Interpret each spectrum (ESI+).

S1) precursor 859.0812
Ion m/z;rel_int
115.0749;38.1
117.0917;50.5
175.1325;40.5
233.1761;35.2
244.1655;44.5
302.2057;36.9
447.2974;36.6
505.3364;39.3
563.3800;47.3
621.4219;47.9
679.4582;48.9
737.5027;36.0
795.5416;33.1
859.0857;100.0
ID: Small ions: 115.0749 C6H11O2+. No confident formula. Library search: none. Eluted at 552 s.

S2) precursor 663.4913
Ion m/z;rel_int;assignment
101.0709;1.9;C4H9N2O+
128.0308;1.9;C3H7NNaO3+
261.1118;1.6;C15H17O4+
334.2405;3.4;C23H30N2+•
365.1347;2.4;
403.2426;2.1;C19H35N2O7+
421.2690;4.6;
576.4613;8.8;C35H62NO5+ loss of CH6NNaO2
577.4588;2.7;
645.4803;3.9;C36H66N2NaO6+ loss of H2O
660.4869;1.7;
661.4357;1.9;
661.4799;2.0;
663.4930;100.0;precursor
ID: Tentative composition C36H68N2NaO7+. A better scan would help confirm this. Eluted at 552 s.
Structure candidates for C36H68N2O7 [M+Na]+, most likely first: CC(C)CCCCCCCCCCCC(=O)OC(CCCCCCCCCCC(C)C)CC(=O)NCC(=O)NC(CO)C(=O)O, p=0.28; Topostin D (D640), CCCCCCCCCCCCCC(CC(=O)NCC(=O)NC(CO)C(=O)O)OC(=O)CCCCCCCCCCCC(C)C, p=0.10; NAGlySer 15:0/16:0, CCCCCCCCCCCCCCC(=O)OC(CCCCCCCC)CCCCCCC(=O)NCC(=O)NC(CO)C(=O)O, p=0.03; something else, p=0.59

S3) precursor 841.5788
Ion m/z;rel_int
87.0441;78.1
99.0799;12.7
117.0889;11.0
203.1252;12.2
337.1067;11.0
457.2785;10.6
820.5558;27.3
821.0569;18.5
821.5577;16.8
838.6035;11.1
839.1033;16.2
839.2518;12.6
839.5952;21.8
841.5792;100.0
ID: Small ions: 99.0799 C6H11O+, 87.0441 C4H7O2+. No confident formula. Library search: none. Eluted at 553 s.

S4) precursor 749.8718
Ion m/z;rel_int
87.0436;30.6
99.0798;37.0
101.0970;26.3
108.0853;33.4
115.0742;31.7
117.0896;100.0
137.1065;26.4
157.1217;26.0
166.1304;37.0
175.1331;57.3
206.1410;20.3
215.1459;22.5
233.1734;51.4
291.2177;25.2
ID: Small ions: 157.1217 C9H17O2+, 137.1065 C8H13N2+, 87.0436 C4H7O2+. No confident formula. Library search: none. Eluted at 553 s.

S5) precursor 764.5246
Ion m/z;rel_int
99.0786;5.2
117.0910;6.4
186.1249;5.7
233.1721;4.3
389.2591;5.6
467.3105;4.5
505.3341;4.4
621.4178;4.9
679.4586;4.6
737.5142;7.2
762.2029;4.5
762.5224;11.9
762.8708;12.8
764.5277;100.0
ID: Losses from the precursor: HCN to 737.5142. Small ions: 117.0910 C6H13O2+. No confident formula. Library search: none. Eluted at 553 s.

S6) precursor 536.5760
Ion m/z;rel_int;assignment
101.0696;1.1;
123.1163;1.6;C9H15+
211.1331;1.9;
281.2955;3.1;
282.2786;11.5;C18H36NO+
283.2894;1.5;
284.2952;5.5;C18H38NO+
285.2977;1.5;
299.3020;1.9;
518.4741;1.2;
533.3680;1.0;
533.4761;0.9;
534.3640;1.6;
536.5775;100.0;precursor
ID: Tentative composition C36H74NO+. Eluted at 554 s.
Structure candidates for C36H73NO [M+H]+, most likely first: N-octadecyloctadecanamide, CCCCCCCCCCCCCCCCCCNC(=O)CCCCCCCCCCCCCCCCC, p=0.08; N-octadecyloctadecan-1-imine oxide, CCCCCCCCCCCCCCCCCC=[N+]([O-])CCCCCCCCCCCCCCCCCC, p=0.07; something else, p=0.85

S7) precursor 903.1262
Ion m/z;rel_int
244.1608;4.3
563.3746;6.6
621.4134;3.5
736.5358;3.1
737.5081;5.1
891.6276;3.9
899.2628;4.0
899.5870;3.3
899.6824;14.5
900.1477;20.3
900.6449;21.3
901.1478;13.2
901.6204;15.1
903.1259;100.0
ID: No confident formula. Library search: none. Eluted at 555 s.

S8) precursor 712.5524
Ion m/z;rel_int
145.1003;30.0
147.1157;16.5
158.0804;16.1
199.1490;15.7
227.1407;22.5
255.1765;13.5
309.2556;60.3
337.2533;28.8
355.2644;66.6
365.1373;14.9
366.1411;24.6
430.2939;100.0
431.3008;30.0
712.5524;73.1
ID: Likely formula C44H73NO6 ([M+H]+, ion C44H74NO6+). Eluted at 556 s.

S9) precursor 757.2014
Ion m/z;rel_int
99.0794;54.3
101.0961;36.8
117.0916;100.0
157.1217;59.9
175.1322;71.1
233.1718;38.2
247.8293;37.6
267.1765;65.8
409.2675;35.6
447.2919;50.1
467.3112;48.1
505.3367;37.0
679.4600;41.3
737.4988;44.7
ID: Small ions: 157.1217 C9H17O2+, 101.0961 C6H13O+. No confident formula. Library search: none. Eluted at 556 s.

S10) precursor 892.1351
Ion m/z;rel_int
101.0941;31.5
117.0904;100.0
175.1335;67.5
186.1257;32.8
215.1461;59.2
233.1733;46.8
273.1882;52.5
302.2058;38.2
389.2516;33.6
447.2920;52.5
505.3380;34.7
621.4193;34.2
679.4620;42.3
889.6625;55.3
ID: Small ions: 117.0904 C6H13O2+. No confident formula. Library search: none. Eluted at 557 s.

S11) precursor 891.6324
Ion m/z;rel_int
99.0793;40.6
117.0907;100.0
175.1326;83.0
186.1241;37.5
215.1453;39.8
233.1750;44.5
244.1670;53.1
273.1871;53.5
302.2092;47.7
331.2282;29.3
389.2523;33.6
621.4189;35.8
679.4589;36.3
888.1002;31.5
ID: Small ions: 117.0907 C6H13O2+. No confident formula. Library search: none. Eluted at 558 s.

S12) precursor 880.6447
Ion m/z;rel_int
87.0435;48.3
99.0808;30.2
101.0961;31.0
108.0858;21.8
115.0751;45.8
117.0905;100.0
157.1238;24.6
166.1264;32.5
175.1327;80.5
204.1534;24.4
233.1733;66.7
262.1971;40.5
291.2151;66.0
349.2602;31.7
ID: Small ions: 117.0905 C6H13O2+, 115.0751 C6H11O2+, 101.0961 C6H13O+, 99.0808 C6H11O+, 87.0435 C4H7O2+. No confident formula. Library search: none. Eluted at 560 s.

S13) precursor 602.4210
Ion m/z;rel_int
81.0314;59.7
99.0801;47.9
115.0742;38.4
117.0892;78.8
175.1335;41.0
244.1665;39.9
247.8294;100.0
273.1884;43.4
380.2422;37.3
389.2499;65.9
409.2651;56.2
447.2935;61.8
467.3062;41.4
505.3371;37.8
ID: Small ions: 99.0801 C6H11O+. No confident formula. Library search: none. Eluted at 560 s.

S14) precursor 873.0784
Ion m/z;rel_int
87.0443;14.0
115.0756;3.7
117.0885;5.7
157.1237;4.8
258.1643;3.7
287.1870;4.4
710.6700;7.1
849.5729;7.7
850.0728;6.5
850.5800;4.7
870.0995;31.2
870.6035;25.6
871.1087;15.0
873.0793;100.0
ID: Small ions: 115.0756 C6H11O2+, 87.0443 C4H7O2+. No confident formula. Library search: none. Eluted at 560 s.

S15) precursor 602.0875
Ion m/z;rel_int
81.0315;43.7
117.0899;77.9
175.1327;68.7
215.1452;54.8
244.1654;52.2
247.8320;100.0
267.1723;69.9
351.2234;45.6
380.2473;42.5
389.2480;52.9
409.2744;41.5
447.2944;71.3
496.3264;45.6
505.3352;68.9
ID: No confident formula. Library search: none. Eluted at 561 s.

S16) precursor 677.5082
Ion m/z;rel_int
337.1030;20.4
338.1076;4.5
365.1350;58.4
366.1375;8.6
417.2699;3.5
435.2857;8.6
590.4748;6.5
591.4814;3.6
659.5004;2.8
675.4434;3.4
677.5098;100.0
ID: Tentative composition C37H70N2NaO7+. Eluted at 562 s.

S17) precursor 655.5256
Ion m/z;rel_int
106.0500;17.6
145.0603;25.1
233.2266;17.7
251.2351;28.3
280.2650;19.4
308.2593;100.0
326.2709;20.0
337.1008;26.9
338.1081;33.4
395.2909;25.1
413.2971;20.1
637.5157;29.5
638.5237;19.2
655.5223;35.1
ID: Ion formula C37H71N2O7+; adduct and structure open. Eluted at 563 s.

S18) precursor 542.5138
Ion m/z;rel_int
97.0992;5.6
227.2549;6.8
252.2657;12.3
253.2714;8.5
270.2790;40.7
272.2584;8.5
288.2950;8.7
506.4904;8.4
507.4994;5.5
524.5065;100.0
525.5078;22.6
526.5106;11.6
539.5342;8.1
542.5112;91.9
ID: Ion formula C33H68NO4+; adduct and structure open. A better scan would help confirm this. Eluted at 565 s.

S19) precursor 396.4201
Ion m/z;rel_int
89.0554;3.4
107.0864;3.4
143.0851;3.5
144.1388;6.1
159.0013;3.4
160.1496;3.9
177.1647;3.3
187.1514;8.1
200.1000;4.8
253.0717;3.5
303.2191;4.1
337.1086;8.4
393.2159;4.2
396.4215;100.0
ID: Tentative composition C26H54NO+. A better scan would help confirm this. Eluted at 565 s.

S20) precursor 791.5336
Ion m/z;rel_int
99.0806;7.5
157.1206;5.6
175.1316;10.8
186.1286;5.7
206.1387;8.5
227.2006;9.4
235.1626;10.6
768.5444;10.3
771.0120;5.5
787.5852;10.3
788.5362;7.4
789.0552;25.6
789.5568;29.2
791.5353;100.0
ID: Small ions: 99.0806 C6H11O+. No confident formula. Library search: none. Eluted at 566 s.

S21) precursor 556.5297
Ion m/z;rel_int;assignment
254.2478;10.0;C16H32NO+
254.2866;6.6;
266.2840;21.9;C18H36N+
284.2927;33.8;
285.3019;8.3;
520.5131;18.0;
521.5050;6.7;
538.4692;4.1;
538.5199;64.2;C34H68NO3+ loss of H2O
539.5215;19.2;
540.5244;5.5;
554.3938;4.5;
554.4498;5.2;
556.5281;100.0;precursor
ID: Likely formula C34H69NO4 ([M+H]+, ion C34H70NO4+). A better scan would help confirm this. Eluted at 567 s.

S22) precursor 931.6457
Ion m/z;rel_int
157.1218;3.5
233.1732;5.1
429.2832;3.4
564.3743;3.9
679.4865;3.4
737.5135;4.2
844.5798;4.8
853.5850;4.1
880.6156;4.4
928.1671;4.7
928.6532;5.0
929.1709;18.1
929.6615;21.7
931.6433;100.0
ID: Small ions: 157.1218 C9H17O2+. No confident formula. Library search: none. Eluted at 567 s.

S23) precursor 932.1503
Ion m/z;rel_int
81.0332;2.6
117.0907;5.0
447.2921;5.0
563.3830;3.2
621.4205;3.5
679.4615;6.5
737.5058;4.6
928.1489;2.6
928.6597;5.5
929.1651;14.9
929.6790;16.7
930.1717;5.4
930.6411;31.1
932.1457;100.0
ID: Small ions: 117.0907 C6H13O2+, 81.0332 C5H5O+. No confident formula. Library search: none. Eluted at 568 s.

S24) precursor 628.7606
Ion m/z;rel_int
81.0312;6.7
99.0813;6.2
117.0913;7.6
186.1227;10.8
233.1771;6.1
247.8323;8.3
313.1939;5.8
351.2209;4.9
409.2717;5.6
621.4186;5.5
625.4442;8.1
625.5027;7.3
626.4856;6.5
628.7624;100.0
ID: Reads as inorganic or metal-containing ion. A better scan would help confirm this. Eluted at 568 s.

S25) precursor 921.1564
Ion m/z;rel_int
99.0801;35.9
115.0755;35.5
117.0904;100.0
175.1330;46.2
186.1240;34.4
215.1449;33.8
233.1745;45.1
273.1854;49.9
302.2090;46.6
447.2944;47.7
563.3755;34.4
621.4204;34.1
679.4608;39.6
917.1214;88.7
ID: Small ions: 115.0755 C6H11O2+, 99.0801 C6H11O+. No confident formula. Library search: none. Eluted at 570 s.

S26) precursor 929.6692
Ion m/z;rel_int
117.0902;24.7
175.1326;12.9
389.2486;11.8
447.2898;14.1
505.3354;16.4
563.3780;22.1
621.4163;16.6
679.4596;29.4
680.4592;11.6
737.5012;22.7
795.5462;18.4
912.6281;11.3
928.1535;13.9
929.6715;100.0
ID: No confident formula. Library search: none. Eluted at 570 s.

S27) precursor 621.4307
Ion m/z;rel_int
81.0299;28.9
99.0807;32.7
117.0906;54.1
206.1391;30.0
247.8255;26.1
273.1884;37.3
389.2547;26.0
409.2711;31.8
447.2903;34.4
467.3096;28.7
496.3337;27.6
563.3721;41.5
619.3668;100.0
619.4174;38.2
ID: Small ions: 117.0906 C6H13O2+, 99.0807 C6H11O+. No confident formula. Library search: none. Eluted at 571 s.

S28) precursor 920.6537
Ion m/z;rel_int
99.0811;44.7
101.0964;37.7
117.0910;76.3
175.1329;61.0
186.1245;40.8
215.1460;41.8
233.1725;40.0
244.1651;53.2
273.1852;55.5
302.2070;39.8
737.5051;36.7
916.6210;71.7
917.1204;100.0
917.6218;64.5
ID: Small ions: 117.0910 C6H13O2+, 101.0964 C6H13O+. No confident formula. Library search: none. Eluted at 571 s.

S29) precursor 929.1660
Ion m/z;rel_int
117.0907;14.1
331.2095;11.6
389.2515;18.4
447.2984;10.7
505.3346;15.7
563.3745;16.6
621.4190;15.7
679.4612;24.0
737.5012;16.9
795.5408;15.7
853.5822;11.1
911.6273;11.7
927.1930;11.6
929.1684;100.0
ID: Small ions: 117.0907 C6H13O2+. No confident formula. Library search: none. Eluted at 571 s.

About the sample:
Species: Homo sapiens
Acquired on: maXis
Study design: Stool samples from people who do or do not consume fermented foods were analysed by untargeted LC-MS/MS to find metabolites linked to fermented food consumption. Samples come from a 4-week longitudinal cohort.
Material: feces
Title: Danone fermentation study
Tags: fecal, fermentation, fermented foods
Repository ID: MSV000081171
